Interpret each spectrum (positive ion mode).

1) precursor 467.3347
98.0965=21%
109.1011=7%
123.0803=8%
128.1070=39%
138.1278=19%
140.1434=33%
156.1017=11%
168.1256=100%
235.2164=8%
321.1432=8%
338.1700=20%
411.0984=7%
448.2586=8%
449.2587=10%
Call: Low-mass fragments fit 140.1434 C9H18N+, 138.1278 C9H16N+, 109.1011 C8H13+, 98.0965 C6H12N+. Formula: undetermined. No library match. Retention time: 10.1 min.

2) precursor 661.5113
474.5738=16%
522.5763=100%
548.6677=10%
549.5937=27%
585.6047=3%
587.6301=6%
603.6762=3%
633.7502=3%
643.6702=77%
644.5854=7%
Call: Reads as inorganic or metal-containing ion. A better scan would help confirm this. Retention time: 11.8 min.

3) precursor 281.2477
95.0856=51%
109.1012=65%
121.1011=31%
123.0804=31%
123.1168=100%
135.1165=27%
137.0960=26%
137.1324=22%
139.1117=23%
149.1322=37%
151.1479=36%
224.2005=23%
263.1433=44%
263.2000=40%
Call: Low-mass fragments fit 151.1479 C11H19+, 149.1322 C11H17+, 137.1324 C10H17+, 135.1165 C10H15+, 123.1168 C9H15+, 121.1011 C9H13+, 109.1012 C8H13+, 95.0856 C7H11+. Formula: undetermined. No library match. Retention time: 12.0 min.

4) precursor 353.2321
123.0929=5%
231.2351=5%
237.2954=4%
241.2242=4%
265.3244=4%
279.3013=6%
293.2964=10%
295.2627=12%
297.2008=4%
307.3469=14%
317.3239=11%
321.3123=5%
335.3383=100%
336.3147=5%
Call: The ion is C20H33O5+. A better scan would help confirm this. Some main peaks are unassigned, so the spectrum may be mixed. Retention time: 9.1 min.

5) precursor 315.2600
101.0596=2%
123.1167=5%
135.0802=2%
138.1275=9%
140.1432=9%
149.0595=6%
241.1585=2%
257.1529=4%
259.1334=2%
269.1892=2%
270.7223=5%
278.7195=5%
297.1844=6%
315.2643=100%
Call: Formula: undetermined. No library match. Retention time: 12.8 min.

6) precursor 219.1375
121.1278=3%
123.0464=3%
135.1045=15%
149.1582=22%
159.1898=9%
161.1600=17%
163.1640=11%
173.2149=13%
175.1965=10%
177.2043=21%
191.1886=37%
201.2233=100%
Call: The ion is C14H19O2+. A better scan would help confirm this. Some main peaks are unassigned, so the spectrum may be mixed. Retention time: 7.3 min.

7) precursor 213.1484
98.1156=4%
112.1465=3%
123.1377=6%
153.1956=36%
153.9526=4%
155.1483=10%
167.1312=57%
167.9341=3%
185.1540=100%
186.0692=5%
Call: Ion formula probably C12H21O3+. Retention time: 7.1 min.
Peaks:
- m/z 185.1540 C11H21O2+ loss of CO

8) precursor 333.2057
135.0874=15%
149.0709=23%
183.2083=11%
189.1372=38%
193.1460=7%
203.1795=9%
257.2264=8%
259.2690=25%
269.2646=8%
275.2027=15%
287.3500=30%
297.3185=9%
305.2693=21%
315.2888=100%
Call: The ion is C20H29O4+. A better scan would help confirm this. Some main peaks are unassigned, so the spectrum may be mixed. Retention time: 14.1 min.

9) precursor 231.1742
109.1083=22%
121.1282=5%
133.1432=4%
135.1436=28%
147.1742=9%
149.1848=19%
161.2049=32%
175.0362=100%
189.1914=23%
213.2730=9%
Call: The ion is C16H23O+. A better scan would help confirm this. Some main peaks are unassigned, so the spectrum may be mixed. Retention time: 13.7 min.

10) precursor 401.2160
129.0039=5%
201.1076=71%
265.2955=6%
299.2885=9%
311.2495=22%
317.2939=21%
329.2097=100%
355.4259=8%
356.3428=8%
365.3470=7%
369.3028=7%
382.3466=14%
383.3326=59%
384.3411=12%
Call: The ion is C20H33O8+. A better scan would help confirm this. Some main peaks are unassigned, so the spectrum may be mixed. Retention time: 7.6 min.

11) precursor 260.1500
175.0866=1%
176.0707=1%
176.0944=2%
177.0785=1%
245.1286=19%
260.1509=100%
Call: Formula: undetermined. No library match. Retention time: 8.1 min.

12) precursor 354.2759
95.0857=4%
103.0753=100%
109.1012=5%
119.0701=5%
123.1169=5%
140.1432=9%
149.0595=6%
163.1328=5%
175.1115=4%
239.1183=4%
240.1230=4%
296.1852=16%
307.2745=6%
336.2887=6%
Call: Low-mass fragments fit 163.1328 C8H19O3+, 140.1432 C9H18N+, 123.1169 C9H15+. Formula: undetermined. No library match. Retention time: 14.3 min.

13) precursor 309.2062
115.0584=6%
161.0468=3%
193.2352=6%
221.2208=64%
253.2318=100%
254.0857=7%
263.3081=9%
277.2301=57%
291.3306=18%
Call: The ion is C18H29O4+. A better scan would help confirm this. Some main peaks are unassigned, so the spectrum may be mixed. Retention time: 12.0 min.

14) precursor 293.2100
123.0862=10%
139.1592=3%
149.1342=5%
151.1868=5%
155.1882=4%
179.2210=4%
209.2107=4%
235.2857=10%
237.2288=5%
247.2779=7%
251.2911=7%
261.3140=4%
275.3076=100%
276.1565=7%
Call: The ion is C18H29O3+. A better scan would help confirm this. Some main peaks are unassigned, so the spectrum may be mixed. Retention time: 7.5 min.

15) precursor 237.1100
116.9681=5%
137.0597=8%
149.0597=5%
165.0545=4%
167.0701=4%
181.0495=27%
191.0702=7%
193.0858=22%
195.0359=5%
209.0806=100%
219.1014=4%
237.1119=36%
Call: Ion C13H17O4+, likely [M+H]+ of C13H16O4; structure open. Retention time: 8.0 min.
Peaks:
- m/z 137.0597 C8H9O2+
- m/z 149.0597 C9H9O2+ loss of C4H8O2
- m/z 181.0495 C9H9O4+ loss of C4H8
- m/z 191.0702 C11H11O3+ loss of C2H6O
- m/z 193.0858 C11H13O3+ loss of C2H4O
- m/z 209.0806 C11H13O4+ loss of C2H4
- m/z 219.1014 C13H15O3+ loss of H2O
- m/z 237.1119 C13H17O4+ precursor

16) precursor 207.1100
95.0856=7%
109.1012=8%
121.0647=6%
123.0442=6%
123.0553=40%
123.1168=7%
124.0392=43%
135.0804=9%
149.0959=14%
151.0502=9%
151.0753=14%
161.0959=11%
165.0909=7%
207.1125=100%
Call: Ion C11H15N2O2+, likely [M+H]+ of C11H14N2O2; structure open. Retention time: 11.2 min.
Peaks:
- m/z 95.0856 C7H11+
- m/z 109.1012 C8H13+ loss of C3H2N2O2
- m/z 121.0647 C8H9O+ loss of C3H6N2O
- m/z 123.0442 C7H7O2+ loss of C4H8N2
- m/z 123.0553 C6H7N2O+ loss of C5H8O
- m/z 123.1168 C9H15+ loss of C2N2O2
- m/z 124.0392 C6H6NO2+ loss of C5H9N
- m/z 135.0804 C9H11O+ loss of C2H4N2O
- m/z 149.0959 C10H13O+ loss of CH2N2O
- m/z 151.0502 C7H7N2O2+ loss of C4H8
- m/z 151.0753 C9H11O2+ loss of C2H4N2
- m/z 165.0909 C10H13O2+ loss of CH2N2
- m/z 207.1125 C11H15N2O2+ precursor

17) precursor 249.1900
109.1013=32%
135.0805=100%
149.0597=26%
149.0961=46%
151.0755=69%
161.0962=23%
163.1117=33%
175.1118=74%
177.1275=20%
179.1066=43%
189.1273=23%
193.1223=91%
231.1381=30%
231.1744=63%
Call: Formula: undetermined. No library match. Retention time: 11.7 min.

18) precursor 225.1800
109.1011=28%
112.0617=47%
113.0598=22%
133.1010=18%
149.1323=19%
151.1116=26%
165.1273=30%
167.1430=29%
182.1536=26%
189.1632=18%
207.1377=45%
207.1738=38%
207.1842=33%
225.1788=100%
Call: Formula: undetermined. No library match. Retention time: 7.5 min.

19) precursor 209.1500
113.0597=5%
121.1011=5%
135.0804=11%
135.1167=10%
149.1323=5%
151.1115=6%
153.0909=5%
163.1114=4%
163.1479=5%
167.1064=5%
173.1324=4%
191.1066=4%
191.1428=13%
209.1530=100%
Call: Formula: undetermined. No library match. Retention time: 7.3 min.

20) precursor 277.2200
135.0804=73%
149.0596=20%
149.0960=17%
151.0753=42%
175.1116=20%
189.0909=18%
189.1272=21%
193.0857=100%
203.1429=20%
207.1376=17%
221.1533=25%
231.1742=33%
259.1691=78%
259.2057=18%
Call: Formula: undetermined. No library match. Retention time: 13.8 min.

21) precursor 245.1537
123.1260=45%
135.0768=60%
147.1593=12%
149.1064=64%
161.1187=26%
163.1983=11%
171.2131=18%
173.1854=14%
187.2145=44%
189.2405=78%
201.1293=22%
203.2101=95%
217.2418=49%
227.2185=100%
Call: The ion is C16H21O2+. A better scan would help confirm this. Some main peaks are unassigned, so the spectrum may be mixed. Retention time: 12.4 min.

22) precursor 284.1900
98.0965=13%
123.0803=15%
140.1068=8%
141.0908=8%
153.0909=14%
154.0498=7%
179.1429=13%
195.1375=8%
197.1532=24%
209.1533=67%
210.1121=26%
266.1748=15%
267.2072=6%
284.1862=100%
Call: Low-mass fragments fit 98.0965 C6H12N+. Formula: undetermined. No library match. Retention time: 7.3 min.

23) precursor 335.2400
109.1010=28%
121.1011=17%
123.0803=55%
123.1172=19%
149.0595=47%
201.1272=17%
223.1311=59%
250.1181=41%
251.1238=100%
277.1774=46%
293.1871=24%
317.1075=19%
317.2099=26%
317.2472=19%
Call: Low-mass fragments fit 123.1172 C9H15+, 121.1011 C9H13+, 109.1010 C8H13+. Formula: undetermined. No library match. Retention time: 7.1 min.

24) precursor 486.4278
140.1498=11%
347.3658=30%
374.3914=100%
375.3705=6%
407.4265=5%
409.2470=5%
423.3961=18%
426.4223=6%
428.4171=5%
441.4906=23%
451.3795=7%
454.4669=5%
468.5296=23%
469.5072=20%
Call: Candidate ion formulas, none certain: C32H56NO2+ 0.49. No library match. Retention time: 11.8 min.

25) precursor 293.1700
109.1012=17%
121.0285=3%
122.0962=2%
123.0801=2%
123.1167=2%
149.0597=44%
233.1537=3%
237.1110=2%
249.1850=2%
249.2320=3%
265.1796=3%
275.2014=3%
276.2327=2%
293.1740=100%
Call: Low-mass fragments fit 123.1167 C9H15+, 109.1012 C8H13+. Candidate ion formulas, none certain: C12H25N2O6+ 0.46. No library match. Retention time: 12.9 min.

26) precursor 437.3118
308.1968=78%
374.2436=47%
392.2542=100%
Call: Ion formula probably C23H41N4O4+. Retention time: 10.6 min.
Peaks:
- m/z 308.1968 C16H26N3O3+
- m/z 374.2436 C21H32N3O3+ loss of C2H9NO
- m/z 392.2542 C21H34N3O4+ loss of C2H7N

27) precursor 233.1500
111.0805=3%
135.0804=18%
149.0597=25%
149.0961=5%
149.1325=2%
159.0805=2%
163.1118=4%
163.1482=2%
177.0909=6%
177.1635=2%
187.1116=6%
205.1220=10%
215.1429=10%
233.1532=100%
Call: Ion C15H21O2+, likely [M+H]+ of C15H20O2; structure open. Retention time: 13.3 min.
Peaks:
- m/z 111.0805 C7H11O+
- m/z 135.0804 C9H11O+ loss of C6H10O
- m/z 149.0597 C9H9O2+ loss of C6H12
- m/z 149.0961 C10H13O+ loss of C5H8O
- m/z 149.1325 C11H17+ loss of C4H4O2
- m/z 159.0805 C11H11O+ loss of C4H10O
- m/z 163.1118 C11H15O+ loss of C4H6O
- m/z 163.1482 C12H19+ loss of C3H2O2
- m/z 177.0909 C11H13O2+ loss of C4H8
- m/z 177.1635 C13H21+ loss of C2O2
- m/z 187.1116 C13H15O+ loss of C2H6O
- m/z 205.1220 C13H17O2+ loss of C2H4
- m/z 215.1429 C15H19O+ loss of H2O
- m/z 233.1532 C15H21O2+ precursor

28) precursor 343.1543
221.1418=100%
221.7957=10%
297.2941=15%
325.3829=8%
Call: The ion is C20H23O5+. A better scan would help confirm this. Some main peaks are unassigned, so the spectrum may be mixed. Retention time: 11.0 min.

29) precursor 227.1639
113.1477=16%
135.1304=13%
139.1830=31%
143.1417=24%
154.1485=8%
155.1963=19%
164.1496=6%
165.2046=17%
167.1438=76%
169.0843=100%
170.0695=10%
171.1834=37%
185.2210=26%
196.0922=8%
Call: Ion formula probably C13H23O3+. Retention time: 7.5 min.

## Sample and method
Organism: Homo sapiens
Mass spectrometer: LTQ Orbitrap Velos
Preparation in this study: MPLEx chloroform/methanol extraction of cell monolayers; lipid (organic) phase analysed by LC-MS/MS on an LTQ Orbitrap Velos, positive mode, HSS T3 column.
This injection: method: lipidomics LC-MS/MS positive mode, HSS T3 column, LTQ Orbitrap Velos; time: 12 h; material: primary human airway epithelial cells; treatment: mock infection
Data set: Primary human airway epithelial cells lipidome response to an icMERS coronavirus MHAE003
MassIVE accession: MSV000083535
